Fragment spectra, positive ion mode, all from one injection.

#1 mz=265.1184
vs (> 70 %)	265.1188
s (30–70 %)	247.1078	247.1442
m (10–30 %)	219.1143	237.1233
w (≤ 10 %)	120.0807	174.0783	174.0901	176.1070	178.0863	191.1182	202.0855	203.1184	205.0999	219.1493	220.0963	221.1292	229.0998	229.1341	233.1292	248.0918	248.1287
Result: The ion is C13H17N2O4+. (p = 0.99). Observed at 181 s.
Peak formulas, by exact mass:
  120.0807: C8H10N+
  174.0783: C10H10N2O+•
  176.1070: C11H14NO+
  178.0863: C10H12NO2+
  191.1182: C11H15N2O+
  202.0855: C12H12NO2+
  203.1184: C12H15N2O+
  220.0963: C12H14NO3+
  221.1292: C12H17N2O2+
  237.1233: C12H17N2O3+
  247.1078: C13H15N2O3+
  248.0918: C13H14NO4+
  265.1188: C13H17N2O4+ (precursor)

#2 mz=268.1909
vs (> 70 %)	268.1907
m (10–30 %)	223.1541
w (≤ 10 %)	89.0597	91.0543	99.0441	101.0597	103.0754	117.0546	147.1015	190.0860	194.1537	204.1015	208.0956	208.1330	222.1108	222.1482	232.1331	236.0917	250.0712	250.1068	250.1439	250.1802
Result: Best ion formula, uncertain: C15H26NO3+. (p = 0.71). Observed at 196 s.
Peak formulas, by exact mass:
  91.0543: C7H7+
  99.0441: C5H7O2+
  101.0597: C5H9O2+
  103.0754: C5H11O2+
  117.0546: C5H9O3+
  147.1015: C7H15O3+
  194.1537: C12H20NO+
  208.1330: C12H18NO2+
  222.1482: C13H20NO2+
  250.1802: C15H24NO2+
  268.1907: C15H26NO3+ (precursor)

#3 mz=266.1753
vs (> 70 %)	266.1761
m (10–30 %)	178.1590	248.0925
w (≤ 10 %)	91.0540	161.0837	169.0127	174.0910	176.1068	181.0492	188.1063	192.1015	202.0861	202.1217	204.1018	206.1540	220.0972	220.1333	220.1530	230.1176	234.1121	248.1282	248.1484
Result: Best ion formula, uncertain: C15H24NO3+. (p = 0.71). Observed at 188 s.
Chance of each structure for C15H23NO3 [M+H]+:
  2-acetamido-3-(1-adamantyl)propanoic acid, CC(=O)NC(CC12CC3CC(CC(C3)C1)C2)C(=O)O (0.43)
  2-acetamido-3-(2-adamantyl)propanoic acid, CC(=O)NC(CC1C2CC3CC(C2)CC1C3)C(=O)O (0.05)
  3-(1-acetamidoethyl)adamantane-1-carboxylic acid, CC(=O)NC(C)C12CC3CC(CC(C(=O)O)(C3)C1)C2 (0.04)
  something else (0.48)
Peak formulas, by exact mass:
  176.1068: C11H14NO+
  178.1590: C12H20N+
  204.1018: C12H14NO2+
  206.1540: C13H20NO+
  220.1333: C13H18NO2+
  266.1761: C15H24NO3+ (precursor)

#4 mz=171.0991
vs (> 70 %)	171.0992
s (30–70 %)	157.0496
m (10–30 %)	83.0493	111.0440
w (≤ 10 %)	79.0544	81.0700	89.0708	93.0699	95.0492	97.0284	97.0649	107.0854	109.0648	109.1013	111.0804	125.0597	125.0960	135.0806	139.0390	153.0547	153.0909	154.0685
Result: The ion is C7H16NaO3+. Another ion of the same compound would help confirm this. Observed at 201 s.

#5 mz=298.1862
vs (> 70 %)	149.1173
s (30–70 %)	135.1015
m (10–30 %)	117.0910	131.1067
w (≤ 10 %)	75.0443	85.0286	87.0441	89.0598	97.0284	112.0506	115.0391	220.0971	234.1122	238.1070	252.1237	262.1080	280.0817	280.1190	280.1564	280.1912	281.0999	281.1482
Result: C12H28NO7+; most likely C12H24O7 as [M+NH4]+. No structure assigned. (p = 0.90). Observed at 193 s.
Peak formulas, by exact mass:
  75.0443: C3H7O2+
  87.0441: C4H7O2+
  89.0598: C4H9O2+
  115.0391: C5H7O3+
  117.0910: C6H13O2+
  131.1067: C7H15O2+
  135.1015: C6H15O3+
  149.1173: C7H17O3+

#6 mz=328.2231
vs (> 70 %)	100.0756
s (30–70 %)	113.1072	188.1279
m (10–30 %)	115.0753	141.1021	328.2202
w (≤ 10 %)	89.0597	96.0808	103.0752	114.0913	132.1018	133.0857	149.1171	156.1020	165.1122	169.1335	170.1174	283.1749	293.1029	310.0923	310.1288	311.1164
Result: Best ion formula, uncertain: C16H30N3O4+. (p = 0.88). Observed at 180 s.
Peak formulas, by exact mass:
  96.0808: C6H10N+
  100.0756: C5H10NO+
  113.1072: C6H13N2+
  114.0913: C6H12NO+
  115.0753: C6H11O2+
  132.1018: C6H14NO2+
  141.1021: C7H13N2O+
  149.1171: C7H17O3+
  156.1020: C8H14NO2+
  170.1174: C9H16NO2+
  188.1279: C9H18NO3+
  328.2202: C16H30N3O4+ (precursor)

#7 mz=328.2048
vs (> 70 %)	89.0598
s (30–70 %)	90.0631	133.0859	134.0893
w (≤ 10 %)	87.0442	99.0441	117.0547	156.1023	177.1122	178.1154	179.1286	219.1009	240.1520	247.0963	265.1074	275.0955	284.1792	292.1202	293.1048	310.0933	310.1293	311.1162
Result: Best structure, with high confidence: heptaethylene glycol, OCCOCCOCCOCCOCCOCCOCCO (C14H30O8, [M+H]+). Class: Organooxygen compounds. What was isolated is the M+1 isotope of that ion. (p = 0.92). Observed at 198 s.

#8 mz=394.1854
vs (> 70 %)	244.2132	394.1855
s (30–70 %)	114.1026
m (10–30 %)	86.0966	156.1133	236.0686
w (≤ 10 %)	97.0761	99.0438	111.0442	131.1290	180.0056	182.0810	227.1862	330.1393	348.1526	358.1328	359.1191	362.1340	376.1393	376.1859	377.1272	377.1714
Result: By mass alone: 156.1133 C7H14N3O+, 131.1290 C5H15N4+, 114.1026 C5H12N3+, 111.0442 C6H7O2+, 97.0761 C5H9N2+, 86.0966 C5H12N+. Often a marker: 86.0966 (leucine or isoleucine immonium); isomers are possible. Observed at 199 s.

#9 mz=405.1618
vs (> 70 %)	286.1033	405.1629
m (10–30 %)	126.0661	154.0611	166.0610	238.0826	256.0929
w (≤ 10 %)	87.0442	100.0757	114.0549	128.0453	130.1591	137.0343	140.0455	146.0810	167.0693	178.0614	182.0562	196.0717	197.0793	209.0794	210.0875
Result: Ranked ion formulas (unconfirmed): C15H25N4O9+ (100% of fragment height). If right, neutral C15H24N4O9, [M+H]+. Under C15H25N4O9+: assigned ions: 286.1033 C11H16N3O6+, 256.0929 C10H14N3O5+, 238.0826 C10H12N3O4+, 210.0875 C9H12N3O3+, 196.0717 C8H10N3O3+, 166.0610 C7H8N3O2+, 154.0611 C6H8N3O2+, 146.0810 C6H12NO3+, 130.1591 C8H20N+, 126.0661 C5H8N3O+, 100.0757 C5H10NO+, 87.0442 C4H7O2+. Observed at 184 s.

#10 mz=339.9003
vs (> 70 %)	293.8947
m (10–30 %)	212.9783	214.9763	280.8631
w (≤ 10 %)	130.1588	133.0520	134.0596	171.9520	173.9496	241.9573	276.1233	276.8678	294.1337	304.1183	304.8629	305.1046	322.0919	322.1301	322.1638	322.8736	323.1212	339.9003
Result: Reads as inorganic or metal-containing ion. (p = 0.80). Observed at 184 s.

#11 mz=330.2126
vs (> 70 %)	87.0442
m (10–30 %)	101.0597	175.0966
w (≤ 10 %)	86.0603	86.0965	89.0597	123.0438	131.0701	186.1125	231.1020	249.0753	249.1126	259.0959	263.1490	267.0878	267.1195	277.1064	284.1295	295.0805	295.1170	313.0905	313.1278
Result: C13H32NO8+; most likely C13H28O8 as [M+NH4]+. No structure assigned. A better scan would help confirm this. (p = 0.86). Observed at 191 s.
Peak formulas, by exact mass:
  87.0442: C4H7O2+
  89.0597: C4H9O2+
  101.0597: C5H9O2+
  131.0701: C6H11O3+
  175.0966: C8H15O4+
  263.1490: C12H23O6+

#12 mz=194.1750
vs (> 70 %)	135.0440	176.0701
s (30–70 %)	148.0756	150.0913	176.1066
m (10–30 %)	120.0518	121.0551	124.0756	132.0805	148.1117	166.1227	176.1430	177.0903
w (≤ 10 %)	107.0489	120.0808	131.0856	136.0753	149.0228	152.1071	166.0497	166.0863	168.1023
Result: Unassigned. Observed at 191 s.

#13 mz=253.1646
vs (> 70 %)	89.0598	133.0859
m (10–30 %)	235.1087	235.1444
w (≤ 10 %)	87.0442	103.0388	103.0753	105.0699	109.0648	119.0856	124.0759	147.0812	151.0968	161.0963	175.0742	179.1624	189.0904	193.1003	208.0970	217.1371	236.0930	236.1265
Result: Ranked ion formulas (unconfirmed): C11H25O6+ (47% of fragment height). By mass alone: 133.0859 C6H13O3+, 89.0598 C4H9O2+. Often a marker: 133.0859 (polyethylene glycol unit), 89.0598 (polyethylene glycol unit); isomers are possible. Observed at 188 s.

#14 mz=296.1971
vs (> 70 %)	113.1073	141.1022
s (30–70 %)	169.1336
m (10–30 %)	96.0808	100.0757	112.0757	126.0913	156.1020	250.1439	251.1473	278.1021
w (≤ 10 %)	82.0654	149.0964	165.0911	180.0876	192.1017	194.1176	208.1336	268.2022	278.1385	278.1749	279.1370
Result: Best ion formula, uncertain: C15H26N3O3+. (p = 0.82). Observed at 195 s.
Peak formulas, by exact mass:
  82.0654: C5H8N+
  96.0808: C6H10N+
  100.0757: C5H10NO+
  112.0757: C6H10NO+
  113.1073: C6H13N2+
  126.0913: C7H12NO+
  141.1022: C7H13N2O+
  149.0964: C10H13O+
  156.1020: C8H14NO2+
  165.0911: C10H13O2+
  169.1336: C9H17N2O+
  192.1017: C11H14NO2+
  194.1176: C11H16NO2+
  208.1336: C12H18NO2+
  250.1439: C14H20NO3+
  268.2022: C14H26N3O2+

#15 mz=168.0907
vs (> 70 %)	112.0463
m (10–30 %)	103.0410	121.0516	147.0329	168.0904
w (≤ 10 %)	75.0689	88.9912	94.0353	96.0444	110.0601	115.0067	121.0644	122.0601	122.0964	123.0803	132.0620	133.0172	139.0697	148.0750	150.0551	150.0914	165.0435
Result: By mass alone: 110.0601 C6H8NO+. Observed at 192 s.

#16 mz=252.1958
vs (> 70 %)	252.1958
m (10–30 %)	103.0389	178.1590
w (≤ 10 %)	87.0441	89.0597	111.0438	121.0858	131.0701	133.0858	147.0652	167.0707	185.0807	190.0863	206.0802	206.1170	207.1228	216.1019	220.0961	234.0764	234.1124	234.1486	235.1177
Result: Best ion formula, uncertain: C15H26NO2+. Observed at 187 s.

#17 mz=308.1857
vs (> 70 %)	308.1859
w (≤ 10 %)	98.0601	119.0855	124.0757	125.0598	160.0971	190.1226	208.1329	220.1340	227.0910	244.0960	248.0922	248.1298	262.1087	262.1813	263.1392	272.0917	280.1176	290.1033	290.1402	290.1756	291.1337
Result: Best ion formula, uncertain: C17H26NO4+. (p = 0.78). Observed at 195 s.
Peak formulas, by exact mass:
  98.0601: C5H8NO+
  119.0855: C9H11+
  124.0757: C7H10NO+
  125.0598: C7H9O2+
  160.0971: C7H14NO3+
  190.1226: C12H16NO+
  208.1329: C12H18NO2+
  220.1340: C13H18NO2+
  290.1756: C17H24NO3+
  308.1859: C17H26NO4+ (precursor)

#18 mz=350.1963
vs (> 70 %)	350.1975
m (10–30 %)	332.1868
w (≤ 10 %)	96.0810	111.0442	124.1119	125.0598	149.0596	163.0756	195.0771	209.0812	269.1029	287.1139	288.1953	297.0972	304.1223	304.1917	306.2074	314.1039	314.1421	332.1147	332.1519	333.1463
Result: Best ion formula, uncertain: C19H28NO5+. (p = 0.85). Observed at 187 s.
Peak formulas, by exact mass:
  96.0810: C6H10N+
  111.0442: C6H7O2+
  124.1119: C8H14N+
  125.0598: C7H9O2+
  149.0596: C9H9O2+
  163.0756: C10H11O2+
  209.0812: C11H13O4+
  288.1953: C18H26NO2+
  304.1917: C18H26NO3+
  306.2074: C18H28NO3+
  332.1868: C19H26NO4+
  350.1975: C19H28NO5+ (precursor)

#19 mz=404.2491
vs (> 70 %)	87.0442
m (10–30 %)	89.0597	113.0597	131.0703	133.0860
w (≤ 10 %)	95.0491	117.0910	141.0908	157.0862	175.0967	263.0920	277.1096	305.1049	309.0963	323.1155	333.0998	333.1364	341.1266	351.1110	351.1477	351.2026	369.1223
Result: Best ion formula, uncertain: C16H38NO10+. Another ion of the same compound would help confirm this. (p = 0.60). Observed at 202 s.
Peak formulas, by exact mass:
  87.0442: C4H7O2+
  89.0597: C4H9O2+
  95.0491: C6H7O+
  113.0597: C6H9O2+
  131.0703: C6H11O3+
  133.0860: C6H13O3+
  175.0967: C8H15O4+
  351.2026: C16H31O8+

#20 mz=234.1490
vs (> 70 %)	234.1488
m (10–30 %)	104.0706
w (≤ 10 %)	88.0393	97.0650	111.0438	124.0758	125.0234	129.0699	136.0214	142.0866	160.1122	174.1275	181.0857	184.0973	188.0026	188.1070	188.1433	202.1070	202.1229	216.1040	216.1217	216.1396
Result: Best ion formula, uncertain: C14H20NO2+. (p = 0.89). Observed at 186 s.
Peak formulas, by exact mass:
  88.0393: C3H6NO2+
  97.0650: C6H9O+
  104.0706: C4H10NO2+
  111.0438: C6H7O2+
  124.0758: C7H10NO+
  129.0699: C10H9+
  142.0866: C7H12NO2+
  160.1122: C11H14N+
  174.1275: C12H16N+
  188.1070: C12H14NO+
  188.1433: C13H18N+
  202.1229: C13H16NO+
  234.1488: C14H20NO2+ (precursor)

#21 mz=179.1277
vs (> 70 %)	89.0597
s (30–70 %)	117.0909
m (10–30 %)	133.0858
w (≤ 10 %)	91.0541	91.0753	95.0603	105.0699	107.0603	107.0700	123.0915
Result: [M+H]+ of C8H18O4; best candidate, uncertain: 2-[2-(2-Ethoxyethoxy)ethoxy]ethanol, CCOCCOCCOCCO. Class: Organooxygen compounds. (p = 0.60). Observed at 181 s.
Chance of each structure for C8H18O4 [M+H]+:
  2-[2-(2-Ethoxyethoxy)ethoxy]ethanol, CCOCCOCCOCCO (0.60)
  2-(2-(2-ethoxyethoxy)ethoxy)ethanol, COCCOCCOCCOC (0.10)
  something else (0.30)
Peak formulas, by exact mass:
  89.0597: C4H9O2+
  117.0909: C6H13O2+
  133.0858: C6H13O3+

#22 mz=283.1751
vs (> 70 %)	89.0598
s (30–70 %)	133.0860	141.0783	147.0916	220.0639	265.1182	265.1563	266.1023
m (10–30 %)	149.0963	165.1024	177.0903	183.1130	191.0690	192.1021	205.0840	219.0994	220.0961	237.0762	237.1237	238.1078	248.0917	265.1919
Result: By mass alone: 165.1024 C9H13N2O+, 147.0916 C9H11N2+, 133.0860 C6H13O3+, 89.0598 C4H9O2+. Often a marker: 133.0860 (polyethylene glycol unit), 89.0598 (polyethylene glycol unit); isomers are possible. Observed at 181 s.

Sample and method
Source given for the study: environmental samples
Mass spectrometer: Q Exactive
Preparation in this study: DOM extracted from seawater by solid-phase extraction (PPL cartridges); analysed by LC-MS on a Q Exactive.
Sample: method: Q Exactive LC-MS; extract: solid-phase extraction (PPL); material: coral reef seawater dissolved organic matter; setting: coral reef
Dataset: DOM - Curacao Coral Reef
